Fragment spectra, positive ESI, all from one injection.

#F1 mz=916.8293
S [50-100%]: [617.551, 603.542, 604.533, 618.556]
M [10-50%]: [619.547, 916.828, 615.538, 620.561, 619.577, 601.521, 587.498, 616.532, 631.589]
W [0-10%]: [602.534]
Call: Ion formula C58H110NO6+; adduct and structure open. Likely class: Glycerolipids. This scan alone may not settle the call. RT = 9.5 min Collision energy 20.
Peaks: 601.521 C39H69O4+ | 602.534 C35H72NO6+ | 604.533 C38H70NO4+ | 615.538 C40H71O4+ | 616.532 C39H70NO4+ | 617.551 C40H73O4+ | 618.556 C40H74O4+• | 620.561 C39H74NO4+ | 631.589 C38H79O6+ | 916.828 C58H110NO6+ precursor

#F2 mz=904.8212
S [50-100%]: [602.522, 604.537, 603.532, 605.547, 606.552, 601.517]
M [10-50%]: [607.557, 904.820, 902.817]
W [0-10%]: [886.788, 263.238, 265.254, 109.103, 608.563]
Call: Ion formula C57H108NO6+; adduct and structure open. The selected precursor is its M+2 isotope peak. RT = 9.4 min Collision energy 20.

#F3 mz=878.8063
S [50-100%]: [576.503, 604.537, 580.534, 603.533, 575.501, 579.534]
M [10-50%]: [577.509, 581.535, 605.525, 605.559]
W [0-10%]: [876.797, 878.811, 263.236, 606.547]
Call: Ion formula C55H106NO6+; adduct and structure open. The selected precursor is its M+2 isotope peak. RT = 9.3 min Collision energy 20.

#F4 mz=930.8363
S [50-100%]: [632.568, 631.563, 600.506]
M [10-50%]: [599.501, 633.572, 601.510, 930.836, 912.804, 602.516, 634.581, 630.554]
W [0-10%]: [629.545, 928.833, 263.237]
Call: Ion formula C59H110NO6+; adduct and structure open. The selected precursor is its M+2 isotope peak. RT = 9.4 min Collision energy 20.

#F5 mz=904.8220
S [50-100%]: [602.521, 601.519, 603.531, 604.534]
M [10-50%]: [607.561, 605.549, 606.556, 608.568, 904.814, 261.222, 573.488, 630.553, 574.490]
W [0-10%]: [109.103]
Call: Ion formula C57H108NO6+; adduct and structure open. The selected precursor is its M+2 isotope peak. RT = 9.4 min Collision energy 20.

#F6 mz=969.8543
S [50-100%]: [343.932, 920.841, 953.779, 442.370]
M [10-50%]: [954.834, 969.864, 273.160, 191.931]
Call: Ion formula C61H113N2O6+; adduct and structure open. Another ion of the same compound would help confirm this. RT = 9.5 min Collision energy 20.

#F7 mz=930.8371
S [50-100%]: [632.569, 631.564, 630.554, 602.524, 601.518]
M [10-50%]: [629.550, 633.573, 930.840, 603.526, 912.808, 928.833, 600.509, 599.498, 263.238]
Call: Ion formula C59H110NO6+; adduct and structure open. The selected precursor is its M+2 isotope peak. RT = 9.4 min Collision energy 20.

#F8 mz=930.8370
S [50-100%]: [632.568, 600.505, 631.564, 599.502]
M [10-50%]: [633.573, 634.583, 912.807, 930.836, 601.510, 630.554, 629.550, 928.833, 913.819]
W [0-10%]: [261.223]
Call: Ion formula C59H110NO6+; adduct and structure open. The selected precursor is its M+2 isotope peak. RT = 9.5 min Collision energy 20.

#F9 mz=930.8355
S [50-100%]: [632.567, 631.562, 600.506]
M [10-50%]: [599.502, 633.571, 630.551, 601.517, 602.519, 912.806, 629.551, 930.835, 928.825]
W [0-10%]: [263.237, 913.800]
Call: Ion formula C59H110NO6+; adduct and structure open. The selected precursor is its M+2 isotope peak. RT = 9.4 min Collision energy 20.

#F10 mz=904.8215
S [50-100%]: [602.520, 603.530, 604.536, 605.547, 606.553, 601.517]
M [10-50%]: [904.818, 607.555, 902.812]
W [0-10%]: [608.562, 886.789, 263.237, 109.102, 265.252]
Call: Ion formula C57H108NO6+; adduct and structure open. The selected precursor is its M+2 isotope peak. RT = 9.4 min Collision energy 20.

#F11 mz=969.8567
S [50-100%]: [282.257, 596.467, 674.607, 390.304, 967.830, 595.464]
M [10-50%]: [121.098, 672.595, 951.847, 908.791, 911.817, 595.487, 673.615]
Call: Ion formula C61H113N2O6+; adduct and structure open. Another ion of the same compound would help confirm this. RT = 9.5 min Collision energy 20.

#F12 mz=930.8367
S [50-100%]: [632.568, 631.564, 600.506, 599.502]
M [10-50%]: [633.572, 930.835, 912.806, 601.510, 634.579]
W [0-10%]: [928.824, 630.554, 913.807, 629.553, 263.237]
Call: Ion formula C59H110NO6+; adduct and structure open. Likely class: Glycerolipids. The selected precursor is its M+2 isotope peak. RT = 9.5 min Collision energy 20.

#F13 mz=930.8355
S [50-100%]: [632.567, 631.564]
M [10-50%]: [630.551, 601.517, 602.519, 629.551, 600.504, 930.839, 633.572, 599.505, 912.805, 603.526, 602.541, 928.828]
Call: Ion formula C59H110NO6+; adduct and structure open. The selected precursor is its M+2 isotope peak. RT = 9.4 min Collision energy 20.

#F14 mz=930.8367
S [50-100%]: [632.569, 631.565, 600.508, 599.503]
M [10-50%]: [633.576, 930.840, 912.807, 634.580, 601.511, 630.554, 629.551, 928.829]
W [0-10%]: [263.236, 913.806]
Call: Ion formula C59H110NO6+; adduct and structure open. Likely class: Glycerolipids. The selected precursor is its M+2 isotope peak. RT = 9.5 min Collision energy 20.

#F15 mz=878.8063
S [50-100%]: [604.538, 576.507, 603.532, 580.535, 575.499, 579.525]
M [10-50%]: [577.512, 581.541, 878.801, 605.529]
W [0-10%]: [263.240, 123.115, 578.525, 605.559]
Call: Ion formula C55H106NO6+; adduct and structure open. The selected precursor is its M+2 isotope peak. RT = 9.4 min Collision energy 20.

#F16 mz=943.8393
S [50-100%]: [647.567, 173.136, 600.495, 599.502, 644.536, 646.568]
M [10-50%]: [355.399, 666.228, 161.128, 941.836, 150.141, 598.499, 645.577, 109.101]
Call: Ion formula probably C59H111N2O6+. Another ion of the same compound would help confirm this. RT = 9.3 min Collision energy 20.

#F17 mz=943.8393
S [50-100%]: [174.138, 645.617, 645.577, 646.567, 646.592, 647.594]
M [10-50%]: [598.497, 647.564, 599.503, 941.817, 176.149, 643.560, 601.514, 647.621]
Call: Ion formula C59H111N2O6+; adduct and structure open. Another ion of the same compound would help confirm this. RT = 9.4 min Collision energy 20.
Peaks: 598.497 C39H66O4+• | 599.503 C39H67O4+ | 601.514 C34H69N2O6+ | 643.560 C37H75N2O6+ | 645.577 C37H77N2O6+ | 646.567 C40H74N2O4+• | 646.592 C42H78O4+• | 647.564 C41H75O5+

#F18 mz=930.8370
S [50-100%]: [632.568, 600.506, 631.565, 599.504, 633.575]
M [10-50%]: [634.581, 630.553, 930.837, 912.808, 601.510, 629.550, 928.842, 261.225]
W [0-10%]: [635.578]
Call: Ion formula C59H110NO6+; adduct and structure open. The selected precursor is its M+2 isotope peak. RT = 9.5 min Collision energy 20.

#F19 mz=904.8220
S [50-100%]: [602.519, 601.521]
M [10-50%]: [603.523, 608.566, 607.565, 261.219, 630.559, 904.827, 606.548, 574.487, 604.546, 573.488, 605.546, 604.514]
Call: Ion formula C57H108NO6+; adduct and structure open. The selected precursor is its M+2 isotope peak. RT = 9.5 min Collision energy 20.

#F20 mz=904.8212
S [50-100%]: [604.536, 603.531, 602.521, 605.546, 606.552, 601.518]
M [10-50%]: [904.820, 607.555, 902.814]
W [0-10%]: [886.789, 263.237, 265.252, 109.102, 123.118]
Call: Ion formula C57H108NO6+; adduct and structure open. The selected precursor is its M+2 isotope peak. RT = 9.3 min Collision energy 20.

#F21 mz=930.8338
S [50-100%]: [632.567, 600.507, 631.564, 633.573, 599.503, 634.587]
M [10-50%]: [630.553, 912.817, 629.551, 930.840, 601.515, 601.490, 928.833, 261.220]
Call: Ion formula C59H110NO6+; adduct and structure open. The selected precursor is its M+2 isotope peak. RT = 9.5 min Collision energy 20.

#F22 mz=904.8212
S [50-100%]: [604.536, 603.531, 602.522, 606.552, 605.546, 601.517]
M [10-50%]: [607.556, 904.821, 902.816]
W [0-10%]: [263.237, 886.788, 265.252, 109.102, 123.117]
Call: Ion formula C57H108NO6+; adduct and structure open. The selected precursor is its M+2 isotope peak. RT = 9.4 min Collision energy 20.

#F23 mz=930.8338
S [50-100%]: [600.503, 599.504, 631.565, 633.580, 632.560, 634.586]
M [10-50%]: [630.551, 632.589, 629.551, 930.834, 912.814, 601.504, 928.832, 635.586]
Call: Ion formula C59H110NO6+; adduct and structure open. Likely class: Glycerolipids. The selected precursor is its M+2 isotope peak. RT = 9.6 min Collision energy 20.

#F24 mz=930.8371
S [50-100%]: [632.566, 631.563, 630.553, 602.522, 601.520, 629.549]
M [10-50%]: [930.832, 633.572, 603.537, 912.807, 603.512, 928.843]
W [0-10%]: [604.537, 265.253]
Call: Ion formula C59H110NO6+; adduct and structure open. The selected precursor is its M+2 isotope peak. RT = 9.4 min Collision energy 20.

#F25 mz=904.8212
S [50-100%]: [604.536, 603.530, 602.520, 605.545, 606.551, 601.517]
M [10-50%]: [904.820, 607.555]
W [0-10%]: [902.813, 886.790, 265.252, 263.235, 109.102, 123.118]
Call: Ion formula C57H108NO6+; adduct and structure open. The selected precursor is its M+2 isotope peak. RT = 9.3 min Collision energy 20.

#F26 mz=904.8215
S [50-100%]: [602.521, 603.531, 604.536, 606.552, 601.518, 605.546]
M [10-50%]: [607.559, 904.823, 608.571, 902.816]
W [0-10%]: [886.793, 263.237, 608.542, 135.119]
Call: Ion formula C57H108NO6+; adduct and structure open. The selected precursor is its M+2 isotope peak. RT = 9.4 min Collision energy 20.

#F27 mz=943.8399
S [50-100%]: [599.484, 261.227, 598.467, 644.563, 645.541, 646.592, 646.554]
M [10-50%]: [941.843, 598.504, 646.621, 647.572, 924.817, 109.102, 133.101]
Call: Ion formula C59H111N2O6+; adduct and structure open. Another ion of the same compound would help confirm this. RT = 9.4 min Collision energy 20.

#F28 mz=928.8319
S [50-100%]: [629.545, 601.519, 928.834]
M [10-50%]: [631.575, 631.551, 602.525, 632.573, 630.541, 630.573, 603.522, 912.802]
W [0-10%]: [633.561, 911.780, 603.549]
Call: Ion formula C59H110NO6+; adduct and structure open. Likely class: Glycerolipids. RT = 9.3 min Collision energy 20.
Peaks: 601.519 C39H69O4+ | 631.551 C40H73NO4+• | 632.573 C41H76O4+• | 912.802 C58H106NO6+ loss of CH4 | 928.834 C59H110NO6+ precursor

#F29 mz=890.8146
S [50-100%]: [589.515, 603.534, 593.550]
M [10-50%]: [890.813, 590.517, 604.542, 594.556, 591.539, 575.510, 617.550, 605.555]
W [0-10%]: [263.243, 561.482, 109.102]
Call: Ion formula C56H108NO6+; adduct and structure open. Likely class: Glycerolipids. RT = 9.6 min Collision energy 20.
Peaks: 109.102 C8H13+ | 593.550 C38H73O4+ | 603.534 C39H71O4+ | 604.542 C39H72O4+• | 617.550 C40H73O4+ | 890.813 C56H108NO6+ precursor

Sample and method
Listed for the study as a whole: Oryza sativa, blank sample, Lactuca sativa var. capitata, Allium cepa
MS platform: Waters Xevo G2 Q-Tof
Sample: organism: Glycine max; biomaterial provider: NARO Genebank; tissue: seed; cultivar: Masshokutou; bio material: MAFF:JP27603
Study: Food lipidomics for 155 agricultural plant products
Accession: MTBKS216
